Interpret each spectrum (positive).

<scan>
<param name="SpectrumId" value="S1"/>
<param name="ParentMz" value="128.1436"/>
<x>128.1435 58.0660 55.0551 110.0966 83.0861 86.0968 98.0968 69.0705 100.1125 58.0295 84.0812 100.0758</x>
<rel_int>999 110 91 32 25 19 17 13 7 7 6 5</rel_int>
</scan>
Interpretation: Precursor loses C3H6 to 86.0968, C2H7N to 83.0861, C3H9N to 69.0705. Fragment formulas: 58.0660 C3H8N+, 55.0551 C4H7+. Likely formula C8H17N ([M+H]+, ion C8H18N+). Estimated probability 0.85. Retention 449 s.
Ranked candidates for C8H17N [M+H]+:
N-ethylhex-2-en-1-amine, CCCC=CCNCC: 0.21
N-Ethyl-hexahydro-1H-azepine, CCN1CCCCCC1: 0.05
N-Ethylcyclohexylamine, CCNC1CCCCC1: 0.03
none of these: 0.71

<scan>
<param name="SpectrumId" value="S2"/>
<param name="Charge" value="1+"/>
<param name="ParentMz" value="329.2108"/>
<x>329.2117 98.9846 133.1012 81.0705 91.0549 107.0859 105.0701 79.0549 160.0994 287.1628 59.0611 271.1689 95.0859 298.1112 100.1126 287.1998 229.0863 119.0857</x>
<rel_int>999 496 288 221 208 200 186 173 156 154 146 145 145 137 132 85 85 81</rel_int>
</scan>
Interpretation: Fragments: 133.1012 C10H13+, 107.0859 C8H11+, 91.0549 C7H7+, 81.0705 C6H9+. The ion is C21H29O3+. Estimated probability 1.00. Retention 449 s.
Ranked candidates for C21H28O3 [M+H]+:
CCCCCc1cc(O)c2c(c1)OC(C)(C)C1=C2CC(C)CC1=O: 0.10
none of these: 0.90

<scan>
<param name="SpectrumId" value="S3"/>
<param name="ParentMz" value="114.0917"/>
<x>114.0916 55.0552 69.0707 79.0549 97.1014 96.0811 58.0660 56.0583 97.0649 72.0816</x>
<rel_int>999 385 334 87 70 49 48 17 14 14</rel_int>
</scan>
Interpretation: Precursor loses H2O to 96.0811, H2O + NH3 to 79.0549, CH3NO to 69.0707. Fragment formulas: 96.0811 C6H10N+, 79.0549 C6H7+, 69.0707 C5H9+, 55.0552 C4H7+. [M+H]+ of C6H11NO, probably Caprolactam, OC1=NCCCCC1. Estimated probability 0.79. Retention 452 s.
Ranked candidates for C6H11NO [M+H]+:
Caprolactam, OC1=NCCCCC1: 0.79
none of these: 0.21

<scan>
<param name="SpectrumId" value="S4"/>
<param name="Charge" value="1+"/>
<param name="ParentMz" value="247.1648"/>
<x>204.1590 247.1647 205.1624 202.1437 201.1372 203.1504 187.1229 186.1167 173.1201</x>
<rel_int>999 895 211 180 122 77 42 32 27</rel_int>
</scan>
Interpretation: Precursor loses HNCO to 204.1590, CH3NO to 202.1437. Retention 455 s.

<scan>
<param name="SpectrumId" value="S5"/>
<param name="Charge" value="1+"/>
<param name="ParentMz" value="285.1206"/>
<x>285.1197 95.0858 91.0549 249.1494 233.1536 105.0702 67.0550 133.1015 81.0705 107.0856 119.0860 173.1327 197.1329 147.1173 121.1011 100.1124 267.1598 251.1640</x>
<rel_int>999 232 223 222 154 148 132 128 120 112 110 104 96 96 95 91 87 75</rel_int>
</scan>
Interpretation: Fragments with one fitting formula: 133.1015 C10H13+, 105.0702 C8H9+, 95.0858 C7H11+, 91.0549 C7H7+, 81.0705 C6H9+. Possible markers: 91.0549 (benzyl or tropylium). Retention 457 s.

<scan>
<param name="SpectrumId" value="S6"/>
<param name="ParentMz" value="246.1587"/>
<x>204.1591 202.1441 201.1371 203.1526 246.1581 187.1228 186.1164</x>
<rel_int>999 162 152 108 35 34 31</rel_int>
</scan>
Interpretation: Precursor loses HNCO to 203.1526, CH3NO to 201.1371. Retention 457 s.

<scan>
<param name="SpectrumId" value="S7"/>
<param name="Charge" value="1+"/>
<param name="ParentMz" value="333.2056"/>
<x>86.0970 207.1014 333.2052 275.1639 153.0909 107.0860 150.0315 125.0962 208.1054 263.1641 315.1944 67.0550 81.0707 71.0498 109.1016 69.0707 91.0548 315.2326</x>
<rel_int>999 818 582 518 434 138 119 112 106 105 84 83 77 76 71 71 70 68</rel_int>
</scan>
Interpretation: Fragments with one fitting formula: 125.0962 C8H13O+, 109.1016 C8H13+, 107.0860 C8H11+, 91.0548 C7H7+, 86.0970 C5H12N+. Possible markers: 86.0970 (leucine or isoleucine immonium). Retention 458 s.

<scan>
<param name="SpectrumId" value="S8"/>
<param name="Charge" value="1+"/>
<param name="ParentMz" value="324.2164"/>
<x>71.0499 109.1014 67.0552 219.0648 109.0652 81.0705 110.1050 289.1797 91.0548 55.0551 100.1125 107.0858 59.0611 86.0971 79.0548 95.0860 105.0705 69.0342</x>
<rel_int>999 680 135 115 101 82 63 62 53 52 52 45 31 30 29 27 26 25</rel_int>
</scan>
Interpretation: Likely formula C18H26O4 ([M+NH4]+, ion C18H30NO4+). Estimated probability 0.80. Retention 459 s.

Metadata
Species named by the depositors: Water
Study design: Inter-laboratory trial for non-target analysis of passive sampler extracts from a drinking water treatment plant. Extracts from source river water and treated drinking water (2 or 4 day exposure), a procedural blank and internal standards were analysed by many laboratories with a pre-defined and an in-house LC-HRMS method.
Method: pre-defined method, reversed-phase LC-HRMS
Material: river water passive sampler extract
Keywords: Network
